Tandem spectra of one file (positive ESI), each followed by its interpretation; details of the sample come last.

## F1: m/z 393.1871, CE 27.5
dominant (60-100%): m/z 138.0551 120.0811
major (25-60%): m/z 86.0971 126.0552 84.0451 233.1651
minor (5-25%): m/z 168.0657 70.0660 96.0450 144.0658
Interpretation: C16H29N2O9+; most likely C16H28N2O9 as [M+H]+. No structure assigned.
Assigned peaks: 233.1651: C14H21N2O+; 168.0657: C8H10NO3+; 144.0658: C6H10NO3+; 138.0551: C7H8NO2+; 126.0552: C6H8NO2+; 120.0811: C8H10N+; 96.0450: C5H6NO+; 86.0971: C5H12N+; 84.0451: C4H6NO+; 70.0660: C4H8N+

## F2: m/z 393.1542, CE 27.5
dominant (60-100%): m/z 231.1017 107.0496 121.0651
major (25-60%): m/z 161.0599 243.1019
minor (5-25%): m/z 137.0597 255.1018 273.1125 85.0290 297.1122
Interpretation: C20H25O8+; most likely C20H24O8 as [M+H]+. No structure assigned. Class: Stilbenes.
Assigned peaks: 297.1122: C18H17O4+; 273.1125: C16H17O4+; 255.1018: C16H15O3+; 243.1019: C15H15O3+; 231.1017: C14H15O3+; 161.0599: C10H9O2+; 137.0597: C8H9O2+; 121.0651: C8H9O+; 107.0496: C7H7O+; 85.0290: C4H5O2+
Structure candidates for C20H24O8 [M+H]+, most likely first: 0.21 Dihydroresveratrol 3-O-glucoside, OCC1OC(Oc2cc(O)cc(CCc3ccc(O)cc3)c2)C(O)C(O)C1O; 0.03 OCC1OC(Oc2ccc(CCc3cc(O)cc(O)c3)cc2)C(O)C(O)C1O; 0.76 none of these

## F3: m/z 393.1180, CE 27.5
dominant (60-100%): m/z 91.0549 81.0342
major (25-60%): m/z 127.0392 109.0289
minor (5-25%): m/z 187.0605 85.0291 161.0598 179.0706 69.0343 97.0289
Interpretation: Tentative composition C19H21O9+.
Assigned peaks: 187.0605: C8H11O5+; 179.0706: C10H11O3+; 161.0598: C10H9O2+; 127.0392: C6H7O3+; 109.0289: C6H5O2+; 97.0289: C5H5O2+; 91.0549: C7H7+; 85.0291: C4H5O2+; 81.0342: C5H5O+; 69.0343: C4H5O+

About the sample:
Species named by the depositors: Arundina graminifolia
Mass spectrometer: Q Exactive
Title: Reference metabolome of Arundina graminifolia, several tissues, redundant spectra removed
